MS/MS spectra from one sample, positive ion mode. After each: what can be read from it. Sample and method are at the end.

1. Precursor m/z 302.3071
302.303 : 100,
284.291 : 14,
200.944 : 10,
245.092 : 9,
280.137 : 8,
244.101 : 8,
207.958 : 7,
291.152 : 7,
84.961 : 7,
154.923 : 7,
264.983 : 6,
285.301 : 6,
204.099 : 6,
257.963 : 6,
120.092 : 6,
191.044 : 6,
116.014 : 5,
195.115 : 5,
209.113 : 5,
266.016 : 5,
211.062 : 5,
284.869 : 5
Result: Tentative composition C18H40NO2+. A better scan would help confirm this. It comes off at 5.2 min.

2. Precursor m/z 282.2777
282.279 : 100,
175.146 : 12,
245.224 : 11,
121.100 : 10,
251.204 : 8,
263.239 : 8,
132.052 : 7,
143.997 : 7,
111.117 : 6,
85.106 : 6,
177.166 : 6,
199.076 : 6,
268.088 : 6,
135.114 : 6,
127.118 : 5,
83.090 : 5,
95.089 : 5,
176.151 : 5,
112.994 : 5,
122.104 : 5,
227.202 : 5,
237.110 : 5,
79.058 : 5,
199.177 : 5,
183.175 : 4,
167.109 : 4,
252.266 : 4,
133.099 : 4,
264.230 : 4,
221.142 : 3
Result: Tentative composition C18H36NO+. A better scan would help confirm this. It comes off at 5.4 min.

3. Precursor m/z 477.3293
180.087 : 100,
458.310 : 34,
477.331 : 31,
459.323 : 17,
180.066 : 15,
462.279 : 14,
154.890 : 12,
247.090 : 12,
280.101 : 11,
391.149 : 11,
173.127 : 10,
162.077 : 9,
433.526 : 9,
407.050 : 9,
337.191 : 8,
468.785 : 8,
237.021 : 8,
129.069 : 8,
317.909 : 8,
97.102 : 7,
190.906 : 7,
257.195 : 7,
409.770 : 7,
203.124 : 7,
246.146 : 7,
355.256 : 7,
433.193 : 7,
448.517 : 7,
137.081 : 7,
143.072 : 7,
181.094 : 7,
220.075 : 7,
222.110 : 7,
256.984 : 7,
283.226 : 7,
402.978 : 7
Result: Tentative composition C30H46NaO3+. This ion alone may not settle the call. Some main peaks are unassigned, so the spectrum may be mixed. It comes off at 5.1 min.

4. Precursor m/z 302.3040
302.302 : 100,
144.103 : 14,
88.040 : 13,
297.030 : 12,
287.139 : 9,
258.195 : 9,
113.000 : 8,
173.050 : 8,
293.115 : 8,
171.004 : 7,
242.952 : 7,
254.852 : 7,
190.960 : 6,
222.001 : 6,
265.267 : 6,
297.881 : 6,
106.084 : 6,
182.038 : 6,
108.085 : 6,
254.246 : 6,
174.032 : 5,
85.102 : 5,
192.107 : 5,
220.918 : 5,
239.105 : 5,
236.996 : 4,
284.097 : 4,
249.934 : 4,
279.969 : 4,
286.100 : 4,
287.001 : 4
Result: Tentative composition C18H40NO2+. It comes off at 5.3 min.

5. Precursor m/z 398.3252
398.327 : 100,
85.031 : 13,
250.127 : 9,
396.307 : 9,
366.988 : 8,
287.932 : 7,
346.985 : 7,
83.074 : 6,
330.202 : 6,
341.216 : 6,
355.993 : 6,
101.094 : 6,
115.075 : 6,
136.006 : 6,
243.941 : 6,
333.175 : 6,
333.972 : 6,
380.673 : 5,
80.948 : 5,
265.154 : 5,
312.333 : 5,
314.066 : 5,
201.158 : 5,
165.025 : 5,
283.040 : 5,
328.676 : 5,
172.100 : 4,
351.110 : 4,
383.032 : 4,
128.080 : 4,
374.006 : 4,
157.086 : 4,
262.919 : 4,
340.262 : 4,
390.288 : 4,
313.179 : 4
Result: Tentative composition C23H44NO4+. A better scan would help confirm this. It comes off at 5.7 min.

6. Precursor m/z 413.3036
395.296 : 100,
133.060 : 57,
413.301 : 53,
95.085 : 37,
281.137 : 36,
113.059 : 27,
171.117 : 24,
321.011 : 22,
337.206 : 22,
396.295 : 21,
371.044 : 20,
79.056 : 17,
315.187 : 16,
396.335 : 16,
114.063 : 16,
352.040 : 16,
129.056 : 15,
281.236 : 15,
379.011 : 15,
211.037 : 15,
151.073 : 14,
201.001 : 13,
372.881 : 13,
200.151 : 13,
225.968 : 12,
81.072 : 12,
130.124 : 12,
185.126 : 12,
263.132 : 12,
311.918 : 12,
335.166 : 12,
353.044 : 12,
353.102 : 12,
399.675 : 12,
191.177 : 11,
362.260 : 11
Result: Tentative composition C27H41O3+. Some main peaks are unassigned, so the spectrum may be mixed. It comes off at 5.3 min.

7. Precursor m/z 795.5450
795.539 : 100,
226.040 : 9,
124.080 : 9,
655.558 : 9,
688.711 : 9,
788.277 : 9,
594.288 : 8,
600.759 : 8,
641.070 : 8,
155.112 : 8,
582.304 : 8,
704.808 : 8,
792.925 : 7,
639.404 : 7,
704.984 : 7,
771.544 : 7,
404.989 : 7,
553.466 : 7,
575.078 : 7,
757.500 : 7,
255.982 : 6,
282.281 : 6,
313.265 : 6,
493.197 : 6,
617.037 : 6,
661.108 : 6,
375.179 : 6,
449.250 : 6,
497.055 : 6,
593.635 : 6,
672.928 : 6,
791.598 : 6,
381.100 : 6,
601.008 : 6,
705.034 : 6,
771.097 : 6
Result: Tentative composition C39H80NaO14+. This ion alone may not settle the call. It comes off at 5.6 min.

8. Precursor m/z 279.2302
279.232 : 100 = C18H31O2+ (precursor),
95.086 : 26 = C7H11+,
81.073 : 20,
137.131 : 17 = C10H17+,
109.101 : 15 = C8H13+,
123.116 : 13 = C9H15+,
261.216 : 10,
209.153 : 10 = C13H21O2+,
243.213 : 9,
195.137 : 7 = C12H19O2+,
223.172 : 7,
149.131 : 6 = C11H17+,
151.149 : 6 = C11H19+,
97.103 : 5,
96.089 : 4,
181.125 : 4,
104.108 : 4,
177.162 : 4 = C13H21+,
165.127 : 4 = C11H17O+,
167.040 : 4,
229.050 : 4,
240.097 : 4,
138.135 : 3,
133.101 : 3 = C10H13+,
135.114 : 3,
190.961 : 3,
139.111 : 3 = C9H15O+,
244.208 : 3,
187.147 : 3,
215.930 : 3,
261.159 : 3,
125.096 : 3 = C8H13O+,
151.111 : 3 = C10H15O+,
163.112 : 3 = C11H15O+,
263.227 : 3,
88.042 : 3
Result: Ion formula C18H31O2+; adduct and structure open. Likely class: Fatty Acyls. Estimated probability 1.00. It comes off at 5.8 min.

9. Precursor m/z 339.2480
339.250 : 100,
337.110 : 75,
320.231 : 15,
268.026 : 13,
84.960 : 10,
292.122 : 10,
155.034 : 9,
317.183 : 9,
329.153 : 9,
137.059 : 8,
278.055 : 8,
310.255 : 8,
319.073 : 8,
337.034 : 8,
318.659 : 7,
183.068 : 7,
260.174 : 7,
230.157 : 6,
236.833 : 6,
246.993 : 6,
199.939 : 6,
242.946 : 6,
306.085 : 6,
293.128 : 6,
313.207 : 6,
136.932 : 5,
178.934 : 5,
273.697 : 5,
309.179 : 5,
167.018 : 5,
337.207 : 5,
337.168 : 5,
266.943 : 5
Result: Tentative composition C18H36NaO4+. A better scan would help confirm this. It comes off at 5.5 min.

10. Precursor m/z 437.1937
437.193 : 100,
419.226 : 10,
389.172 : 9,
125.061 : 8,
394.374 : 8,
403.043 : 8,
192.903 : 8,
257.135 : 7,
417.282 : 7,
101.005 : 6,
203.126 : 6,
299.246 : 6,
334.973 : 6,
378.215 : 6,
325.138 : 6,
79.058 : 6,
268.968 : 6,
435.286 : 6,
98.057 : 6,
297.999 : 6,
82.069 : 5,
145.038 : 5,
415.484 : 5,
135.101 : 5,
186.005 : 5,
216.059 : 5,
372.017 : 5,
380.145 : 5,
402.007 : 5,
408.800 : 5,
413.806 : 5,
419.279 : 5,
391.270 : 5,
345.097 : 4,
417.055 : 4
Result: Tentative composition C24H30NaO6+. A better scan would help confirm this. It comes off at 5.4 min.

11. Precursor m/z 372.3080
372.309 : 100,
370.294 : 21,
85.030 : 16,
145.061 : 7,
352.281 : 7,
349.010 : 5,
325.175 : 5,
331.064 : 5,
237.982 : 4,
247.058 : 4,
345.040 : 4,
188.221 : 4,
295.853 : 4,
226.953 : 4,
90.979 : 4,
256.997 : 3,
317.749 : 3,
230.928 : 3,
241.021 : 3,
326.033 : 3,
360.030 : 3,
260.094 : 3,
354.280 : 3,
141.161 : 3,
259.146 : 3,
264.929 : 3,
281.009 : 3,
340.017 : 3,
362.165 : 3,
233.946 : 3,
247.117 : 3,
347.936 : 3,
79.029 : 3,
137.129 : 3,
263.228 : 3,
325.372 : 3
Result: Ion formula C21H42NO4+; adduct and structure open. A better scan would help confirm this. It comes off at 5.5 min.

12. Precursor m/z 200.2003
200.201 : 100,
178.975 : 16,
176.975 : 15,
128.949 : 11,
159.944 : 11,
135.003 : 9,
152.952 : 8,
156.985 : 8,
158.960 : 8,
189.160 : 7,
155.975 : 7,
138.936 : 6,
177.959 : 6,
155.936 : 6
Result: Ion formula C12H26NO+; adduct and structure open. A better scan would help confirm this. It comes off at 5.5 min.

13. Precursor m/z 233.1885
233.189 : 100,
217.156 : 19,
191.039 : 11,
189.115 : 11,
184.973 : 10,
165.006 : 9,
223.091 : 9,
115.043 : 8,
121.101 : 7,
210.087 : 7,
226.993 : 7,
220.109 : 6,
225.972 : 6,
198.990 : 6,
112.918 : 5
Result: Tentative composition C16H25O+. A better scan would help confirm this. It comes off at 5.3 min.

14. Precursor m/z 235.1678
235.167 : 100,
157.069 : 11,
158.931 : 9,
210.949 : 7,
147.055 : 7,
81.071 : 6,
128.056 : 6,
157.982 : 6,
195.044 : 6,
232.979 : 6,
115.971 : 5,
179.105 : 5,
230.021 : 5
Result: Tentative composition C15H23O2+. A better scan would help confirm this. It comes off at 5.7 min.

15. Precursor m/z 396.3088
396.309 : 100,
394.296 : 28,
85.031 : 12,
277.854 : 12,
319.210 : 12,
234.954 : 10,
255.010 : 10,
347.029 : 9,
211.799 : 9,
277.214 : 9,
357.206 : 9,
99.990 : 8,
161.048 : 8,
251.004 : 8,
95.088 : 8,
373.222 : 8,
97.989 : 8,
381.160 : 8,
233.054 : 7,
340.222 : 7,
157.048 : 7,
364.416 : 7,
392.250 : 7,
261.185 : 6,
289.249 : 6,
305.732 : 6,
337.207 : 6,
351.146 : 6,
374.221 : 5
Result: Tentative composition C23H42NO4+. A better scan would help confirm this. It comes off at 5.4 min.

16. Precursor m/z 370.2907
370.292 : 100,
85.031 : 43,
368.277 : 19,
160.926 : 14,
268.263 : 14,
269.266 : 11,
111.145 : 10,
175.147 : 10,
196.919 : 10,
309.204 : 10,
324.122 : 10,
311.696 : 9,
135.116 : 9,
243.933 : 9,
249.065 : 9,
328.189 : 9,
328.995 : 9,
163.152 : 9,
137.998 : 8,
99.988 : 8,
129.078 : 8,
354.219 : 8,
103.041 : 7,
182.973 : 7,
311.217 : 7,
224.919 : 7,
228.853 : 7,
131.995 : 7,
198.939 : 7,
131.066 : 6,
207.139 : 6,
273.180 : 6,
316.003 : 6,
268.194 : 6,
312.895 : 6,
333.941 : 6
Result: Ion formula C21H40NO4+; adduct and structure open. A better scan would help confirm this. It comes off at 5.2 min.

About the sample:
Source: Homo sapiens
Acquired on: impact
Sample metadata: extract: ethanol-water (9:1); method: C18 reverse phase, ESI positive, Maxis Impact HD; clinical group: healthy; material: feces; time: day 12
Project: Malawi Legume Study
Tags: Stool, metabolomics
